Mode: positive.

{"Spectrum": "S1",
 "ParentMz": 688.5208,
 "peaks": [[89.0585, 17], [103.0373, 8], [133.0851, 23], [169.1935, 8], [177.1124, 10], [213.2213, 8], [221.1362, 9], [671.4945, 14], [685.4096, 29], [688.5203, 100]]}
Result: C34H74NO12+; most likely C34H70O12 as [M+NH4]+. No structure assigned. Likely class: Organooxygen compounds. This scan alone may not settle the call. Confidence 0.77. Observed at 6.5 min.
Peaks:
  688.5203 C34H74NO12+ precursor
  671.4945 C34H71O12+ (loss of NH3)
  221.1362 C10H21O5+
  213.2213 C14H29O+
  169.1935 C12H25+
  133.0851 C6H13O3+
  89.0585 C4H9O2+
Chance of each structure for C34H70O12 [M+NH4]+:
  CCCCCCCCCCCCOCCOCCOCCOCCOCCOCCOCCOCCOCCOCCOCCO (31%)
  CCCCCCCCCOCCOCCOCCOCCOCCOCCOCCOCCOCCOCCOCCOCCC (9%)
  CCCCCCCOCCOCCOCCOCCOCCOCCOCCOCCOCCOCCOCCOCCCCC (3%)
  something else (57%)

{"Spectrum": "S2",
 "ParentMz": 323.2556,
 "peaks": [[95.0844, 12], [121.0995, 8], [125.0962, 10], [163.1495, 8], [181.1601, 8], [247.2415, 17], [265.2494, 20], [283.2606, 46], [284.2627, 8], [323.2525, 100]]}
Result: Best ion formula, uncertain: C18H36NaO3+. Confidence 0.85. Observed at 6.5 min.
Peaks:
  323.2525 C18H36NaO3+ precursor
  283.2606 C18H35O2+ (loss of HNaO)
  247.2415 C18H31+ (loss of H5NaO3)
  125.0962 C8H13O+
  121.0995 C9H13+
  95.0844 C7H11+

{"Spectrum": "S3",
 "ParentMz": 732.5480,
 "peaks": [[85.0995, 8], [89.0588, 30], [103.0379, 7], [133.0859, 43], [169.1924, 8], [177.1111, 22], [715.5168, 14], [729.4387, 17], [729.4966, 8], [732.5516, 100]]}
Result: Mass differences fit NH3 to 715.5168. Low-mass fragments fit 133.0859 C6H13O3+, 103.0379 C4H7O3+, 89.0588 C4H9O2+. Possible markers: 133.0859 (polyethylene glycol unit), 89.0588 (polyethylene glycol unit). Formula: undetermined. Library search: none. Observed at 6.5 min.

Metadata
Organism or sample type: Homo sapiens
Instrument: maXis impact HD
Study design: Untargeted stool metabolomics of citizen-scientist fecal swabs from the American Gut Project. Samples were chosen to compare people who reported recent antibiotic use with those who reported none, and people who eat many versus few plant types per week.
Extract: 90% ethanol-water
Method: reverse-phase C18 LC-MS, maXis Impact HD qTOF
Material: stool (fecal swab)
Project: American Gut Phase 1 - Metabolomics
